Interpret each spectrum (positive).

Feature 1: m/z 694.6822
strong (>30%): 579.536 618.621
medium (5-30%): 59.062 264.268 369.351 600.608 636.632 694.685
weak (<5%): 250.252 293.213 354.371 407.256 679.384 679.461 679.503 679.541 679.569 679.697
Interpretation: Reads as inorganic or metal-containing ion. This scan alone may not settle the call. Confidence 0.78. RT = 8.8 min

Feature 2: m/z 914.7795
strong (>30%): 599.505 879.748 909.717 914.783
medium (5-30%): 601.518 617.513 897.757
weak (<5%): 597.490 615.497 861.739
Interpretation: Best ion formula, uncertain: C57H104NO7+. RT = 9.0 min.
Annotated peaks: 914.783 precursor | 897.757 C57H101O7+ (loss of NH3) | 879.748 C57H99O6+ (loss of H2O + NH3) | 617.513 C39H69O5+ | 601.518 C39H69O4+ | 599.505 C39H67O4+ | 597.490 C39H65O4+

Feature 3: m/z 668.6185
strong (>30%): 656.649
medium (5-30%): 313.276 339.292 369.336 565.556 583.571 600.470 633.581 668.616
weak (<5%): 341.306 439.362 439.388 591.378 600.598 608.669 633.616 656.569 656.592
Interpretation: Composition C41H82NO5+; not identified further. Some main peaks are unassigned, so the spectrum may be mixed. RT = 9.0 min

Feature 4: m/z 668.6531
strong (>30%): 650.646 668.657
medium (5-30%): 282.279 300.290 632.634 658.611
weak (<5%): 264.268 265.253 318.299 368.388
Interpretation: A weak lead: Cer 42:0;O3, C42H85NO4, [M+H]+. Confidence 0.64. RT = 8.7 min.
Annotated peaks: 668.657 precursor | 650.646 C42H84NO3+ (loss of H2O) | 632.634 C42H82NO2+ (loss of 2 H2O) | 368.388 C24H50NO+ | 318.299 C18H40NO3+ | 300.290 C18H38NO2+ | 282.279 C18H36NO+ | 264.268 C18H34N+

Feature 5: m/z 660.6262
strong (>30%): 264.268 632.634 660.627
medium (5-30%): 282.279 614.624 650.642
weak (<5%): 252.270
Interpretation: Likely the lipid Cer 41:0;O2 (C41H83NO3, [M+Na]+). This ion alone may not settle the call. Confidence 0.77. RT = 8.9 min.
Annotated peaks: 660.627 precursor | 632.634 C40H83NNaO2+ (loss of CO) | 614.624 C40H81NNaO+ (loss of CH2O2) | 282.279 C18H36NO+

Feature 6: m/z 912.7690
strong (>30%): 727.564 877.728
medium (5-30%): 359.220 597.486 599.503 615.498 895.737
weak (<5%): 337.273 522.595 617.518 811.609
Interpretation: Composition C57H102NO7+; not identified further. Class: Glycerolipids. This scan alone may not settle the call. Confidence 0.92. RT = 8.8 min.
Annotated peaks: 895.737 C57H99O7+ (loss of NH3) | 877.728 C57H97O6+ (loss of H2O + NH3) | 615.498 C39H67O5+ | 599.503 C39H67O4+ | 597.486 C39H65O4+ | 359.220 C22H31O4+

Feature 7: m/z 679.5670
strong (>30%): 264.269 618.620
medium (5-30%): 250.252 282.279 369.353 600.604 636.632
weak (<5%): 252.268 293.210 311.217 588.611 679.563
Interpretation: Best ion formula, uncertain: C45H75O4+. This scan alone may not settle the call. Some main peaks are unassigned, so the spectrum may be mixed. RT = 8.8 min

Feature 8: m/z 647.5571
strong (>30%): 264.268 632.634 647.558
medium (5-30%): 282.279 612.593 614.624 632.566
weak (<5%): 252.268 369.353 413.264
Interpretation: Composition C39H76NaO5+; not identified further. This scan alone may not settle the call. Some main peaks are unassigned, so the spectrum may be mixed. RT = 8.9 min

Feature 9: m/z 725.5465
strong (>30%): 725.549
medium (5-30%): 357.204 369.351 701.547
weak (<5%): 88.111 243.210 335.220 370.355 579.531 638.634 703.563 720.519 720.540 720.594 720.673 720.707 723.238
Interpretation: Tentatively CCCCCC(O)C=CC1C(=O)C=CC1CC=CCCCC(=O)OC1CCC2(C)C(=CCC3C2CCC2(C)C(C(C)CCCC(C)C)CCC32)C1 (C47H74O4, [M+Na]+). Class: Steroids and steroid derivatives. This ion alone may not settle the call. Confidence 0.62. RT = 8.9 min

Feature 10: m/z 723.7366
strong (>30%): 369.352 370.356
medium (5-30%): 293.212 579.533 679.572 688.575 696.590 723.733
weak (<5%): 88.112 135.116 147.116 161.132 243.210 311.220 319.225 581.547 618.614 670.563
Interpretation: Tentative formulas, best first: C46H95N2O3+ 0.29. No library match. RT = 8.8 min

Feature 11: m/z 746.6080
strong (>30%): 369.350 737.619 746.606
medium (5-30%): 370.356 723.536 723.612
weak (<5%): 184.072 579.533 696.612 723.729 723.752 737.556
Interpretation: Composition C49H80NO4+; not identified further. This scan alone may not settle the call. Some main peaks are unassigned, so the spectrum may be mixed. RT = 8.8 min

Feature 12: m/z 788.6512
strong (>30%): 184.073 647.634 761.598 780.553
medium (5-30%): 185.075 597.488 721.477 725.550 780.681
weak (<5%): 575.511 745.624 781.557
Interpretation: Best ion formula, uncertain: C45H91NO7P+. Class: Glycerophospholipids. Confidence 0.85. RT = 8.9 min.
Annotated peaks: 647.634 C43H83O3+ | 597.488 C32H70O7P+ | 184.073 C5H15NO4P+

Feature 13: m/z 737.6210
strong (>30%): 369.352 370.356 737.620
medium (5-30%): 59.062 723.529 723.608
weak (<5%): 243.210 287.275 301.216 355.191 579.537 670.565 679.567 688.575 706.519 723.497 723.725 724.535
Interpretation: Best ion formula, uncertain: C47H81N2O4+. This ion alone may not settle the call. Confidence 0.86. RT = 8.8 min.
Annotated peaks: 737.620 precursor | 723.608 C46H79N2O4+ (loss of CH2) | 679.567 C45H75O4+ (loss of C2H6N2) | 579.537 C37H71O4+ | 369.352 C27H45+ | 355.191 C22H27O4+ | 243.210 C18H27+

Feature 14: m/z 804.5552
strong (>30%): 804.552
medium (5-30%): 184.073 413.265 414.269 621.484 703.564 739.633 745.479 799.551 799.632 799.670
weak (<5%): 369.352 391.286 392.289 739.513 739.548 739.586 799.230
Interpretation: Best ion formula, uncertain: C44H80NNaO8P+. This ion alone may not settle the call. RT = 8.7 min

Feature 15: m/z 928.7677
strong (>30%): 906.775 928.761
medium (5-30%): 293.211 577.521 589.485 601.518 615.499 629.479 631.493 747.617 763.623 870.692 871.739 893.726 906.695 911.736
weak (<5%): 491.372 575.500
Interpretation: Best ion formula, uncertain: C57H102NO8+. Confidence 0.90. RT = 8.8 min.
Annotated peaks: 928.761 precursor | 911.736 C57H99O8+ (loss of NH3) | 893.726 C57H97O7+ (loss of H2O + NH3) | 871.739 C55H99O7+ (loss of C2H3NO) | 747.617 C46H83O7+ | 631.493 C39H67O6+ | 629.479 C39H65O6+ | 615.499 C39H67O5+ | 601.518 C39H69O4+ | 589.485 C37H65O5+ | 577.521 C37H69O4+ | 575.500 C37H67O4+ | 491.372 C30H51O5+ | 293.211 C18H29O3+

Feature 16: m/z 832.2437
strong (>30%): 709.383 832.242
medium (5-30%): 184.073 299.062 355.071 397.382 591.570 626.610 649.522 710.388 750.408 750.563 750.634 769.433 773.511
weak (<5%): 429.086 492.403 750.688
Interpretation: Reads as siloxane background ion. This scan alone may not settle the call. Confidence 0.93. RT = 9.1 min

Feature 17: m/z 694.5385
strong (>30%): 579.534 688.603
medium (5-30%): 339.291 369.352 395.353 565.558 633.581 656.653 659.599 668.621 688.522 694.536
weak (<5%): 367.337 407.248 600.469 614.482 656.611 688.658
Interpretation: Best ion formula, uncertain: C37H77NO8P+. RT = 9.0 min

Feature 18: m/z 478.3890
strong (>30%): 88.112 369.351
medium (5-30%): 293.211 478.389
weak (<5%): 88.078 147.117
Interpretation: Best ion formula, uncertain: C29H52NO4+. Class: Steroids and steroid derivatives. Confidence 0.81. RT = 8.9 min.
Annotated peaks: 478.389 precursor | 369.351 C27H45+ | 293.211 C18H29O3+ | 88.112 C5H14N+

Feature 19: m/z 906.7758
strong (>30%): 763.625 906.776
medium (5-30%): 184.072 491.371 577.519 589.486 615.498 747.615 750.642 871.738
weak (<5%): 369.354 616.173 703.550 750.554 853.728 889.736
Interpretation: Composition C55H104NO8+; not identified further. Class: Glycerolipids. This scan alone may not settle the call. Confidence 0.97. RT = 8.8 min.
Annotated peaks: 906.776 precursor | 871.738 C55H99O7+ (loss of H2O + NH3) | 747.615 C46H83O7+ | 589.486 C37H65O5+ | 577.519 C37H69O4+

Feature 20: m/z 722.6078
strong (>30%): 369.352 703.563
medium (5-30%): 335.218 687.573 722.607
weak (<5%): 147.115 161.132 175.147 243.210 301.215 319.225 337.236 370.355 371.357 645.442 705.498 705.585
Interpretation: C47H80NO4+; most likely C47H76O4 as [M+NH4]+. No structure assigned. Confidence 0.86. RT = 8.8 min.
Annotated peaks: 722.607 precursor | 705.585 C47H77O4+ (loss of NH3) | 687.573 C47H75O3+ (loss of H2O + NH3) | 369.352 C27H45+

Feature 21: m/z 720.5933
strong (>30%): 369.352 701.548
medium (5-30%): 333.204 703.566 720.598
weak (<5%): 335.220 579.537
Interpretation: Best ion formula, uncertain: C47H78NO4+. Some main peaks are unassigned, so the spectrum may be mixed. RT = 8.9 min

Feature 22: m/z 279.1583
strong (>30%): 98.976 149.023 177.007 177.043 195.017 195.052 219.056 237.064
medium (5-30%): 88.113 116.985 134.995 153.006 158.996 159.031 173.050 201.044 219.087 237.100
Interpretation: C16H23O4+; most likely C16H22O4 as [M+H]+. No structure assigned. Some main peaks are unassigned, so the spectrum may be mixed. RT = 8.7 min

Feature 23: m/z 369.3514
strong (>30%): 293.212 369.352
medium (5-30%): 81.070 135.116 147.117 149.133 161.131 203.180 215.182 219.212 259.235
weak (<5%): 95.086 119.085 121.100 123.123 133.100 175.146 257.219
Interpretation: Best ion formula, uncertain: C27H45+. Class: Steroids and steroid derivatives. Possibly formed in the source. Confidence 0.84. RT = 8.8 min.
Annotated peaks: 369.352 precursor | 219.212 C16H27+ | 203.180 C15H23+ | 175.146 C13H19+ | 161.131 C12H17+ | 149.133 C11H17+ | 147.117 C11H15+ | 135.116 C10H15+ | 133.100 C10H13+ | 121.100 C9H13+ | 119.085 C9H11+ | 95.086 C7H11+ | 81.070 C6H9+

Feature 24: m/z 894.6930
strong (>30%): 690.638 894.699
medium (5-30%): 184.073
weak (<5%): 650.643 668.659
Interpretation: A weak lead: PC 44:4, C52H96NO8P, [M+H]+. This scan alone may not settle the call. Confidence 0.66. RT = 8.7 min.
Annotated peaks: 894.699 precursor | 690.638 C44H84NO4+ | 184.073 C5H15NO4P+

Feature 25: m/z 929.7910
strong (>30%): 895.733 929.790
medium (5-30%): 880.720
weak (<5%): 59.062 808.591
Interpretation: Best ion formula, uncertain: C57H105N2O7+. This ion alone may not settle the call. Some main peaks are unassigned, so the spectrum may be mixed. RT = 9.1 min

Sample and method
Source: Mus musculus
Treatment: maternal Western high-fat diet, no BPA
Time: 10 months
Material: plasma
Dataset: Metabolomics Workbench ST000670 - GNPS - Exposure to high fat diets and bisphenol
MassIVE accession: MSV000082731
